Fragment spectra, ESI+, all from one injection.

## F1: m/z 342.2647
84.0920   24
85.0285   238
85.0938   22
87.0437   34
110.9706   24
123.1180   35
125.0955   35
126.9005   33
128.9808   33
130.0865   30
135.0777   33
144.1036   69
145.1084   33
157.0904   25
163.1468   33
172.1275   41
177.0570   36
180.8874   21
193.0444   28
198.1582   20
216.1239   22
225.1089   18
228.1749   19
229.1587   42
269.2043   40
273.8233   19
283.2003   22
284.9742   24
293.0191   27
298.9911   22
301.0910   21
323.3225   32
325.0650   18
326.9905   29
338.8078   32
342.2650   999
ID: Tentative composition C19H36NO4+. Retention 5.5 min.

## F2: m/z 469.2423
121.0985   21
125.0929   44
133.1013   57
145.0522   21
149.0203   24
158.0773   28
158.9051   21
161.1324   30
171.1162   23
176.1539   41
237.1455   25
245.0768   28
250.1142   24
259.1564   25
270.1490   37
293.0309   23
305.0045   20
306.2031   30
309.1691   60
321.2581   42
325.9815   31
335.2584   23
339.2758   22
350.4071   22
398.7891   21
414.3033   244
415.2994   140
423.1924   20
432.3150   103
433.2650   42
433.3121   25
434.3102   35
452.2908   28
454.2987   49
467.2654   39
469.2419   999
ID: Precursor loses HCl to 433.2650. Fragments with one fitting formula: 161.1324 C12H17+, 133.1013 C10H13+. Formula: undetermined. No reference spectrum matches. Retention 5.5 min.

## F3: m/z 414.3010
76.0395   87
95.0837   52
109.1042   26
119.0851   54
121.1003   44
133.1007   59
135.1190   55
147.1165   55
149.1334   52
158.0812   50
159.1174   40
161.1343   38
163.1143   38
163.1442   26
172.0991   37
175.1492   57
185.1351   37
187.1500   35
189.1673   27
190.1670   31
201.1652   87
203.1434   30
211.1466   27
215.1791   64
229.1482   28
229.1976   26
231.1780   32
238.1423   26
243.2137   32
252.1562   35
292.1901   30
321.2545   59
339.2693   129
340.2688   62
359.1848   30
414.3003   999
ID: Ion formula C26H40NO3+; adduct and structure open. Possibly formed in the source. Retention 5.6 min.

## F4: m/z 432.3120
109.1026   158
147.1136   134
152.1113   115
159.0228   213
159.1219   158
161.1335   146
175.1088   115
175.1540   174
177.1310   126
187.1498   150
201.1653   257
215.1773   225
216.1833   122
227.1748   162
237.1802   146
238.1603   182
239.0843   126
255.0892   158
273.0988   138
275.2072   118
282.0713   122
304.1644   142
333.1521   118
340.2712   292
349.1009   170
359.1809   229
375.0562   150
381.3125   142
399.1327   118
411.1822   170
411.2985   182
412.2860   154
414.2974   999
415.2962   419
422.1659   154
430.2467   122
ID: Tentative composition C26H42NO4+. Some main peaks are unassigned, so the spectrum may be mixed. Retention 5.6 min.

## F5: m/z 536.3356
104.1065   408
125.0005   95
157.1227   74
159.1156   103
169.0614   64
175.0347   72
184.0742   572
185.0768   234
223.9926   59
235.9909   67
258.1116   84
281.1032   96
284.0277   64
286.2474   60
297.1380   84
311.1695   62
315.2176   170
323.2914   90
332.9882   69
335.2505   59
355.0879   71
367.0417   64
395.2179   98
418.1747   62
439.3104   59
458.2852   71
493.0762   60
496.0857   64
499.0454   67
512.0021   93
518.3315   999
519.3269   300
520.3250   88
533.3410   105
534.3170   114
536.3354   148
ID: Tentative composition C26H51NO8P+. Retention 5.6 min.

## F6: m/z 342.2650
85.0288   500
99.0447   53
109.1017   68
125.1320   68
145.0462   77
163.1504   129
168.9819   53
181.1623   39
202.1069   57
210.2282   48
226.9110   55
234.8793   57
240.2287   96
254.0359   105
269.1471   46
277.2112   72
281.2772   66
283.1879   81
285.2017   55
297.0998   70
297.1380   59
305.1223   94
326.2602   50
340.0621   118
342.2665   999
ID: Ion formula C19H36NO4+; adduct and structure open. Retention 5.7 min.

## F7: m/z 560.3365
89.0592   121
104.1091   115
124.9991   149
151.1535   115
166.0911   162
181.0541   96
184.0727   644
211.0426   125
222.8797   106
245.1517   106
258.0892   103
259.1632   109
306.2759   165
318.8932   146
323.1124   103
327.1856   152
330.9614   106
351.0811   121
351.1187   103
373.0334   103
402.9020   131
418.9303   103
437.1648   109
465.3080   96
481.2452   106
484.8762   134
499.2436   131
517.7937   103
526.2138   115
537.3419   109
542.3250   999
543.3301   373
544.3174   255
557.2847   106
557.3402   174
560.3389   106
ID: Tentative composition C28H51NO8P+. Retention 5.7 min.

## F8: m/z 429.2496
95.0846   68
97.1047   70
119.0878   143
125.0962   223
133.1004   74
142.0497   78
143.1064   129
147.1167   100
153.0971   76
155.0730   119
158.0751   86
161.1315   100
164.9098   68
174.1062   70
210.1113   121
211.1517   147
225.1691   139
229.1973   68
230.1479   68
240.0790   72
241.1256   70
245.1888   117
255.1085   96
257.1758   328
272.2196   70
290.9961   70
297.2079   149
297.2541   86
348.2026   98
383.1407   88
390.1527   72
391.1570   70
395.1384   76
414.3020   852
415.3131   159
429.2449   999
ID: Precursor loses C5H8O4 to 297.2079. Fragments with one fitting formula: 147.1167 C11H15+, 142.0497 C6H8NO3+. Formula: undetermined. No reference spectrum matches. Retention 5.7 min.

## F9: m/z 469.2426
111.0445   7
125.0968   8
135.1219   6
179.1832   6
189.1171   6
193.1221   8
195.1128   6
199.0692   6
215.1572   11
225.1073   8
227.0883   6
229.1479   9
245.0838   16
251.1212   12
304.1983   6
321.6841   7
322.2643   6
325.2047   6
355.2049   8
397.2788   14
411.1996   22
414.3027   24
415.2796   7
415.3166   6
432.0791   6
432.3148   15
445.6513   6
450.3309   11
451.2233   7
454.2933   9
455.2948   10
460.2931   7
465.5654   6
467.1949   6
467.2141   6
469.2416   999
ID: Fragments with one fitting formula: 125.0968 C8H13O+, 111.0445 C6H7O2+. Formula: undetermined. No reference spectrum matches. Retention 5.7 min.

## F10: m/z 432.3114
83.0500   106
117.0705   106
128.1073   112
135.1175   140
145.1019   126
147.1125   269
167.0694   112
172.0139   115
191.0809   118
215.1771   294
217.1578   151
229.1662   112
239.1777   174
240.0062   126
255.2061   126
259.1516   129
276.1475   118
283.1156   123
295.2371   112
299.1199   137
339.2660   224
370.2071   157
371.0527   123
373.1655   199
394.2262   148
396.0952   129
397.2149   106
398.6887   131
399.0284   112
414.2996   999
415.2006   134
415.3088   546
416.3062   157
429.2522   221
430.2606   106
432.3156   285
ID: Tentative composition C26H42NO4+. Some main peaks are unassigned, so the spectrum may be mixed. Retention 5.7 min.

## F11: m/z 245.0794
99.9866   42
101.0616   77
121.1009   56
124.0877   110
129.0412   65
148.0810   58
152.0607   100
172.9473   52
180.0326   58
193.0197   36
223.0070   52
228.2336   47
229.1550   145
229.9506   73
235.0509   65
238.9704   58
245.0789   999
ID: Tentative composition C12H14NaO4+. This scan alone may not settle the call. Retention 5.8 min.

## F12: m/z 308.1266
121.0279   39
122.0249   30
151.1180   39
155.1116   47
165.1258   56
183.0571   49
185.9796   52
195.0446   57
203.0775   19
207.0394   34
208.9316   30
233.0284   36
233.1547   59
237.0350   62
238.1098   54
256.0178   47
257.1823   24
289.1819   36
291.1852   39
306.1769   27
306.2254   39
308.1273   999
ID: Ion formula C17H19NNaO3+; adduct and structure open. This ion alone may not settle the call. Retention 5.8 min.

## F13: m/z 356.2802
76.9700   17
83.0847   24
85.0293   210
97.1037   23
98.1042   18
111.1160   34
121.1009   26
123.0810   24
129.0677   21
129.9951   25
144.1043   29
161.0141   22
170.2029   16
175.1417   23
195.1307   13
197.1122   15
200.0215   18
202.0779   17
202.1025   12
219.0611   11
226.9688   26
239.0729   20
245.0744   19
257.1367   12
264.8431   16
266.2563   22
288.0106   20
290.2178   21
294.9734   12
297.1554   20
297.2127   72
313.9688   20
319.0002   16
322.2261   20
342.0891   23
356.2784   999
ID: Ion formula C20H38NO4+; adduct and structure open. Retention 5.8 min.

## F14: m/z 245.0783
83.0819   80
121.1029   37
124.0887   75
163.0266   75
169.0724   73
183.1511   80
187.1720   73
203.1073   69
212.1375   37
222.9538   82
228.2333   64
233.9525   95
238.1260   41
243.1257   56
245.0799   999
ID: Tentative composition C12H14NaO4+. This scan alone may not settle the call. Retention 5.8 min.

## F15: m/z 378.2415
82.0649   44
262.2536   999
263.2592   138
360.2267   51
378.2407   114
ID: Ion formula C18H37NO5P+; adduct and structure open. Some main peaks are unassigned, so the spectrum may be mixed. Retention 5.8 min.

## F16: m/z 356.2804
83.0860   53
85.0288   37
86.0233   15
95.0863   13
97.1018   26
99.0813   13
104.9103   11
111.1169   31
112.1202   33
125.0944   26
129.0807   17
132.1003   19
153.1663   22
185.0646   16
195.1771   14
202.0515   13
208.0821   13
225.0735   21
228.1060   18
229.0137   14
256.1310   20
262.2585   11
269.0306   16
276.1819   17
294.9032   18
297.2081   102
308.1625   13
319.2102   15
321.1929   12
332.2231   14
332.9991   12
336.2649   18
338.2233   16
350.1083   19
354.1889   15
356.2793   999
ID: Tentative composition C20H38NO4+. Retention 5.8 min.

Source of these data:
Species: Homo sapiens
MS platform: maXis 4G
Preparation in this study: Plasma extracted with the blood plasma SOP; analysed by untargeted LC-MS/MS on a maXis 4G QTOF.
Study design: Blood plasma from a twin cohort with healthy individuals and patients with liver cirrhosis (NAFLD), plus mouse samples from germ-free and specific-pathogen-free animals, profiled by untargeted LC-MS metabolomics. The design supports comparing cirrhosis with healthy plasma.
Clinical group: liver cirrhosis
Material: blood plasma
Data set: Nobel twin study blood plasma
Accession: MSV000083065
